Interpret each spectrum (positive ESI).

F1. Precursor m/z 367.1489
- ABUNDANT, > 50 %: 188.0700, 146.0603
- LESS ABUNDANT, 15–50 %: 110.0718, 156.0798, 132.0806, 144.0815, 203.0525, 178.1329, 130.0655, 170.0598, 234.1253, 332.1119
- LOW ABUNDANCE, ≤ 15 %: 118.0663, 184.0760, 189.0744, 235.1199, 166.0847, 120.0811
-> Tentatively 1-beta-D-Glucopyranosyl-L-tryptophan, NC(Cc1cn(C2OC(CO)C(O)C(O)C2O)c2ccccc12)C(=O)O or a related isomer (C17H22N2O7, [M+H]+). Estimated probability 0.67. tR 0.6 min.
Fragment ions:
  332.1119: C17H18NO6+ (loss of H2O + NH3)
  235.1199: C10H19O6+
  188.0700: C11H10NO2+
  184.0760: C12H10NO+
  170.0598: C11H8NO+
  156.0798: C11H10N+
  146.0603: C9H8NO+
  144.0815: C10H10N+
  132.0806: C9H10N+
  130.0655: C9H8N+
  120.0811: C8H10N+
  118.0663: C8H8N+
Possible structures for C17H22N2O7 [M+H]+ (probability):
  0.13 1-beta-D-Glucopyranosyl-L-tryptophan, NC(Cc1cn(C2OC(CO)C(O)C(O)C2O)c2ccccc12)C(=O)O
  0.87 something else

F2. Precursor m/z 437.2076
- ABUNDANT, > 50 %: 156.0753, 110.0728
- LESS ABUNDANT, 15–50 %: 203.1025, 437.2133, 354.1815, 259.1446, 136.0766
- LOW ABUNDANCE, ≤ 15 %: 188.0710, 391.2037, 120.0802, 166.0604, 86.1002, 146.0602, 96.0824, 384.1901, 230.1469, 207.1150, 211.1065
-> Precursor loses CH2O2 to 391.2037. By mass alone: 96.0824 C6H10N+. No formula scored well. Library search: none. tR 0.8 min.

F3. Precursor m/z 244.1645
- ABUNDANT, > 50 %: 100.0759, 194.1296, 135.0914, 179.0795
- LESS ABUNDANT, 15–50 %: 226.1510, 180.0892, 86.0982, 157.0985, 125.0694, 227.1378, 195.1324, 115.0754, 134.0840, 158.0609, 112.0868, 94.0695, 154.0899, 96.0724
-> Precursor loses NH3 to 227.1378. Candidate ion formulas, none certain: C11H22N3O3+, score 0.90. If right, neutral C11H21N3O3, [M+H]+. If C11H22N3O3+: assigned ions: 227.1378 C11H19N2O3+, 194.1296 C10H16N3O+, 157.0985 C7H13N2O2+, 135.0914 C8H11N2+, 115.0754 C6H11O2+, 112.0868 C5H10N3+, 100.0759 C5H10NO+, 86.0982 C5H12N+. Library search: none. tR 1.1 min.

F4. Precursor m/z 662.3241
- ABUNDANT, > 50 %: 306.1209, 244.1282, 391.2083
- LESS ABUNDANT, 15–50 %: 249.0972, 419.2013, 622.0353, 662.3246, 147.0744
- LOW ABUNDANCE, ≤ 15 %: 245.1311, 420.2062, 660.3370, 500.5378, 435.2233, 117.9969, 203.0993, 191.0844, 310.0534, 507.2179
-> Ion C29H44N9O9+, likely [M+H]+ of C29H43N9O9; structure open. A better scan would help confirm this. Estimated probability 0.91. tR 3.4 min.
Possible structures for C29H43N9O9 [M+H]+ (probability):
  0.11 CC(C)CC(NC(=O)CNC(=O)C(Cc1cnc[nH]1)NC(=O)C1CCC(=O)N1)C(=O)N1CCCC1C(=O)NC(CCC(N)=O)C(=O)O (in silico)
  0.08 CCC(C)C(NC(=O)CNC(=O)C(Cc1cnc[nH]1)NC(=O)C1CCC(=O)N1)C(=O)N1CCCC1C(=O)NC(CCC(N)=O)C(=O)O (in silico)
  0.81 something else

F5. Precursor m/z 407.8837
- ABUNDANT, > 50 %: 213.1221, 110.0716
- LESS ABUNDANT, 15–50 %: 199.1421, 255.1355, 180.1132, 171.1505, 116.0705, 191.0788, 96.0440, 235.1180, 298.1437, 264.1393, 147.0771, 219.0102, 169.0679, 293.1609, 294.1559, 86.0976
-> By mass alone: 116.0705 C5H10NO2+, 86.0976 C5H12N+. Commonly read as 86.0976 (leucine or isoleucine immonium), though other structures fit. No formula scored well. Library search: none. tR 3.5 min.

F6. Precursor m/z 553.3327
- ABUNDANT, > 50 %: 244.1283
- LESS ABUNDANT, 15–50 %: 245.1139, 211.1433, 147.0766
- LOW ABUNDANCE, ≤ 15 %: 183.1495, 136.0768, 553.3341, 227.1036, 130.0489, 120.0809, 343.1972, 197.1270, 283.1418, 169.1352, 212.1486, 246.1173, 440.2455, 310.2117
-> Tentatively CC(C)CC(N)C(=O)N1CCCC1C(=O)NC(C(=O)N1CCCC1C(=O)NC(CCC(N)=O)C(=O)O)C(C)C or a related isomer (C26H44N6O7, [M+H]+). Estimated probability 0.57. tR 3.7 min.
Fragment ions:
  553.3341: C26H45N6O7+ (precursor)
  183.1495: C10H19N2O+
  169.1352: C9H17N2O+
  147.0766: C5H11N2O3+
  136.0768: C8H10NO+
  120.0809: C8H10N+
Possible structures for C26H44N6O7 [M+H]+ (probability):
  0.57 CC(C)CC(N)C(=O)N1CCCC1C(=O)NC(C(=O)N1CCCC1C(=O)NC(CCC(N)=O)C(=O)O)C(C)C
  0.05 CCC(C)C(N)C(=O)N1CCCC1C(=O)NC(C(=O)N1CCCC1C(=O)NC(CCC(N)=O)C(=O)O)C(C)C (in silico)
  0.38 something else

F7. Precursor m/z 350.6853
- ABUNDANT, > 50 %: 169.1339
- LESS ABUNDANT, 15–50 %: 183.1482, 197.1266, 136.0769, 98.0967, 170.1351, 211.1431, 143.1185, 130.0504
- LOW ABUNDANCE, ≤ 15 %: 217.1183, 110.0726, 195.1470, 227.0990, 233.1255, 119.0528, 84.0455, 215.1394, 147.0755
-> By mass alone: 147.0755 C5H11N2O3+, 98.0967 C6H12N+, 84.0455 C4H6NO+. No formula scored well. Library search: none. tR 4.0 min.

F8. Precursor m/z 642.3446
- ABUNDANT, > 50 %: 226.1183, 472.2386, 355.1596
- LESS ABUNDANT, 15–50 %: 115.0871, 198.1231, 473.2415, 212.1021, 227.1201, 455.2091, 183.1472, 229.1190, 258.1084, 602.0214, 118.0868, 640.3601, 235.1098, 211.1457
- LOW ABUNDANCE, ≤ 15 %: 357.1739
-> Ion C28H48N7O10+, likely [M+H]+ of C28H47N7O10; structure open. Estimated probability 0.87. tR 4.1 min.
Fragment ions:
  235.1098: C12H15N2O3+
  226.1183: C10H16N3O3+
  211.1457: C11H19N2O2+
  118.0868: C5H12NO2+
  115.0871: C5H11N2O+

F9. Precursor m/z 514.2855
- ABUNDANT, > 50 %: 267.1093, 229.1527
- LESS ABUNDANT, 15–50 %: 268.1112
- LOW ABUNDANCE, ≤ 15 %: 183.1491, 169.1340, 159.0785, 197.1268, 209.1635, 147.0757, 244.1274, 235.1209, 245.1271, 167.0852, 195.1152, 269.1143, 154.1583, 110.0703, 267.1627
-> Ion C23H40N5O8+, likely [M+H]+ of C23H39N5O8; structure open. A better scan would help confirm this. Estimated probability 0.89. tR 4.2 min.
Fragment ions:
  197.1268: C5H17N4O4+
  195.1152: C10H15N2O2+
  183.1491: C10H19N2O+
  169.1340: C9H17N2O+
  167.0852: C13H11+
  159.0785: C6H11N2O3+
  154.1583: C10H20N+
  110.0703: C5H8N3+

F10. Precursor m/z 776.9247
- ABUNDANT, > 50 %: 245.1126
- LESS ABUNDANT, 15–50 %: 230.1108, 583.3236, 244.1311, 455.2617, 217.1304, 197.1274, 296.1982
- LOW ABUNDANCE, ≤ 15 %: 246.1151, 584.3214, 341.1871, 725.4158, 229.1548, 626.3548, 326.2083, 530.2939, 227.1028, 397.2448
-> No formula scored well. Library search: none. tR 5.3 min.

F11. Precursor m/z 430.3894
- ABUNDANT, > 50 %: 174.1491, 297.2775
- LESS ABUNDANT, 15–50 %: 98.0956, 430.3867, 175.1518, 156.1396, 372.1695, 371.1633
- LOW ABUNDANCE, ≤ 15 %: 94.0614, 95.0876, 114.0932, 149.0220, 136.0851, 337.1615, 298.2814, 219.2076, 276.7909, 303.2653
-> Tentatively bis(2-hydroxyethyl)-methyl-(2-octadecanoyloxyethyl)azanium, CCCCCCCCCCCCCCCCCC(=O)OCC[N+](C)(CCO)CCO or a related isomer (C25H52NO4, [M]+). A better scan would help confirm this. Estimated probability 0.50. tR 7.8 min.
Fragment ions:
  430.3867: C25H52NO4+ (precursor)
  297.2775: C19H37O2+
  174.1491: C9H20NO2+
  156.1396: C9H18NO+
  114.0932: C6H12NO+
  98.0956: C6H12N+
  95.0876: C7H11+
Possible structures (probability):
  0.50 bis(2-hydroxyethyl)-methyl-(2-octadecanoyloxyethyl)azanium, CCCCCCCCCCCCCCCCCC(=O)OCC[N+](C)(CCO)CCO as [M]+
  0.03 2-(2-prop-2-enoxyethoxy)ethyl octadecanoate, C=CCOCCOCCOC(=O)CCCCCCCCCCCCCCCCC as [M+NH4]+
  0.03 2-[2-[2-(methylamino)ethoxy]ethoxy]ethyl octadecanoate, CCCCCCCCCCCCCCCCCC(=O)OCCOCCOCCNC as [M+H]+
  0.44 something else

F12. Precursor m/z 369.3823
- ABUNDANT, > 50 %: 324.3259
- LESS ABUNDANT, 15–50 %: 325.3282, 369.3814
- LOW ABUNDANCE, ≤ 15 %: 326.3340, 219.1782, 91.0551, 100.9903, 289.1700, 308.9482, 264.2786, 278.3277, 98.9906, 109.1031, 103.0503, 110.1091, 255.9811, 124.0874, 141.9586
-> Precursor loses C2H7N to 324.3259. Candidate ion formulas, none certain: C23H49N2O+, score 0.15. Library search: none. tR 7.8 min.

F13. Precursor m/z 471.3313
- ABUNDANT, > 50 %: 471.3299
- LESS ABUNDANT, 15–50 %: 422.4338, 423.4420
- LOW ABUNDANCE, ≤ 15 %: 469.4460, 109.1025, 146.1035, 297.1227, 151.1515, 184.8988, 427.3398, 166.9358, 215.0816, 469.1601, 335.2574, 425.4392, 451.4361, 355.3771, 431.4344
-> Precursor loses CO2 to 427.3398. By mass alone: 109.1025 C8H13+. No formula scored well. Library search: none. tR 8.5 min.

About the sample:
Organism or sample type: Staphylococcus aureus
Instrument: maxis
Preparation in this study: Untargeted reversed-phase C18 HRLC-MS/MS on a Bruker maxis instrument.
Medium: RPMI
Data set: UCSD U01 iARM Preliminary Metabolomics Untargeted RP-C18
Repository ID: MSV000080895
